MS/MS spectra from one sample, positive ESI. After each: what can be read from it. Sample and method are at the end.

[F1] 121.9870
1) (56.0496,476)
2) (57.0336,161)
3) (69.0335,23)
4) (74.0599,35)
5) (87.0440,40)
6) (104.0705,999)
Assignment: No confident formula. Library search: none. Retention time: 928 s.

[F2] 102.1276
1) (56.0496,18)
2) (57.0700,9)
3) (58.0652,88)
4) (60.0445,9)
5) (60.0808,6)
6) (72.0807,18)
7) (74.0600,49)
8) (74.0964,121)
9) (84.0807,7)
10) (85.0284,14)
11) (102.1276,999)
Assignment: [M+H]+ of C6H15N; best candidate, uncertain: Triethylamine, CCN(CC)CC. Retention time: 927 s.
Peak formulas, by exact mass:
- m/z 57.0700 C4H9+
- m/z 58.0652 C3H8N+
- m/z 60.0808 C3H10N+
- m/z 72.0807 C4H10N+
- m/z 74.0964 C4H12N+
- m/z 102.1276 precursor
Structure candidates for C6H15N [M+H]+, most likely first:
- Triethylamine, CCN(CC)CC (0.56)
- none of these (0.44)

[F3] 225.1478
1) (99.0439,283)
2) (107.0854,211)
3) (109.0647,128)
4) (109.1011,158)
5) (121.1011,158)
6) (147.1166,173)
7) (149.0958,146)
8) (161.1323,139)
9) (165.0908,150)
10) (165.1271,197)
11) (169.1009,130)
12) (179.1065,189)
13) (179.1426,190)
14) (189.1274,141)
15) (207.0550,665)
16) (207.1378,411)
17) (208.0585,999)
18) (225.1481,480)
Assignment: C13H21O3+; most likely C13H20O3 as [M+H]+. No structure assigned. Retention time: 932 s.
Peak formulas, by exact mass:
- m/z 99.0439 C5H7O2+
- m/z 107.0854 C8H11+
- m/z 109.0647 C7H9O+
- m/z 109.1011 C8H13+
- m/z 121.1011 C9H13+
- m/z 147.1166 C11H15+
- m/z 149.0958 C10H13O+
- m/z 161.1323 C12H17+
- m/z 165.0908 C10H13O2+
- m/z 165.1271 C11H17O+
- m/z 179.1065 C11H15O2+
- m/z 179.1426 C12H19O+
- m/z 189.1274 C13H17O+
- m/z 207.1378 C13H19O2+
- m/z 225.1481 precursor

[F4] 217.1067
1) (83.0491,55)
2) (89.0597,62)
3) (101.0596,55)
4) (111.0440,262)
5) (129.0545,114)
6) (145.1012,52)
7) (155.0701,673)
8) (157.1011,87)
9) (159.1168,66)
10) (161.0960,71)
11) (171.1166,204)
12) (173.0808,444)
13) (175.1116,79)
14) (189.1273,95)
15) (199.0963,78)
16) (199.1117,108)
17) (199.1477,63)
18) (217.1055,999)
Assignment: C10H17O5+; most likely C10H16O5 as [M+H]+. No structure assigned. Retention time: 929 s.
Peak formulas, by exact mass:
- m/z 83.0491 C5H7O+
- m/z 89.0597 C4H9O2+
- m/z 101.0596 C5H9O2+
- m/z 111.0440 C6H7O2+
- m/z 129.0545 C6H9O3+
- m/z 155.0701 C8H11O3+
- m/z 173.0808 C8H13O4+
- m/z 199.0963 C10H15O4+
- m/z 217.1055 precursor
Structure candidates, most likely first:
- Lactone G (AA-DEG), O=C1CCCCC(=O)OCCOCCO1 as [M+H]+ (0.30)
- bis(2-hydroxyethyl) hexanedioate, O=C(CCCCC(=O)OCCO)OCCO as [M+H-H2O]+ (0.06)
- none of these (0.64)

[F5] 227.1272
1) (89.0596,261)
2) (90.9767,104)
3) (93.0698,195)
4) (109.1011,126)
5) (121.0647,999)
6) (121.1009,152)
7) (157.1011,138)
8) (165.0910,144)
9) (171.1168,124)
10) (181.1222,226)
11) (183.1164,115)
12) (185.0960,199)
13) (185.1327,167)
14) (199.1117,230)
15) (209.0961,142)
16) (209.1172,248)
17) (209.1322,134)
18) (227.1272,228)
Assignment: [M+H]+ of C12H18O4; best candidate, uncertain: 2-[2-(2-phenoxyethoxy)ethoxy]ethanol, OCCOCCOCCOc1ccccc1. Retention time: 928 s.
Peak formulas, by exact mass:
- m/z 89.0596 C4H9O2+
- m/z 93.0698 C7H9+
- m/z 109.1011 C8H13+
- m/z 121.0647 C8H9O+
- m/z 121.1009 C9H13+
- m/z 165.0910 C10H13O2+
- m/z 181.1222 C11H17O2+
- m/z 209.1172 C12H17O3+
- m/z 227.1272 precursor
Structure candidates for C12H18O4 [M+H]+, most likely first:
- 2-[2-(2-phenoxyethoxy)ethoxy]ethanol, OCCOCCOCCOc1ccccc1 (0.56)
- 2-[1-(2-phenoxyethoxy)ethoxy]ethanol, CC(OCCO)OCCOc1ccccc1 (0.05)
- none of these (0.39)

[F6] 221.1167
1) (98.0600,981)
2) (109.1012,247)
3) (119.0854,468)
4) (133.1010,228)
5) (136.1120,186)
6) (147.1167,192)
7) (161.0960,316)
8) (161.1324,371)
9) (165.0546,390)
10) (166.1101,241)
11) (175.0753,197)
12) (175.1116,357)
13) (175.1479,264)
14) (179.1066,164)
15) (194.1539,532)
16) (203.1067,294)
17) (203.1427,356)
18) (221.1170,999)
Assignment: Composition C13H17O3+; not identified further. Retention time: 925 s.
Peak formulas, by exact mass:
- m/z 109.1012 C8H13+
- m/z 119.0854 C9H11+
- m/z 133.1010 C10H13+
- m/z 147.1167 C11H15+
- m/z 161.0960 C11H13O+
- m/z 165.0546 C9H9O3+
- m/z 175.0753 C11H11O2+
- m/z 175.1116 C12H15O+
- m/z 179.1066 C11H15O2+
- m/z 203.1067 C13H15O2+
- m/z 221.1170 precursor

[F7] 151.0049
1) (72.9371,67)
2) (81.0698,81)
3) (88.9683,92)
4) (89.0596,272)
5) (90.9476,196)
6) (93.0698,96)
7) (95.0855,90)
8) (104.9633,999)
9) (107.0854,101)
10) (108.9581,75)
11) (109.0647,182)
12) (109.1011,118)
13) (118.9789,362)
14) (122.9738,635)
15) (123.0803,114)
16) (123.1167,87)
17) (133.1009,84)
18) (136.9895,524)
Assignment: Likely inorganic or metal-containing ion. Retention time: 932 s.

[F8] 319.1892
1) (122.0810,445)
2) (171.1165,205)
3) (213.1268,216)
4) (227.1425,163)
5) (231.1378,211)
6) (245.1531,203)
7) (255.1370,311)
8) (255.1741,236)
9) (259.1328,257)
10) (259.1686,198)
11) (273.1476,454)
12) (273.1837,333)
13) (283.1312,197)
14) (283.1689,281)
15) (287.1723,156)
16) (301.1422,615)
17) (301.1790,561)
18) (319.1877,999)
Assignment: Neutral losses: H2O to 301.1790, 2 H2O to 283.1689, CH2O2 to 273.1837, C2H6O to 273.1476. By mass alone: 171.1165 C13H15+. No confident formula. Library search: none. Retention time: 931 s.

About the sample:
Mass spectrometer: Q Exactive HF
Preparation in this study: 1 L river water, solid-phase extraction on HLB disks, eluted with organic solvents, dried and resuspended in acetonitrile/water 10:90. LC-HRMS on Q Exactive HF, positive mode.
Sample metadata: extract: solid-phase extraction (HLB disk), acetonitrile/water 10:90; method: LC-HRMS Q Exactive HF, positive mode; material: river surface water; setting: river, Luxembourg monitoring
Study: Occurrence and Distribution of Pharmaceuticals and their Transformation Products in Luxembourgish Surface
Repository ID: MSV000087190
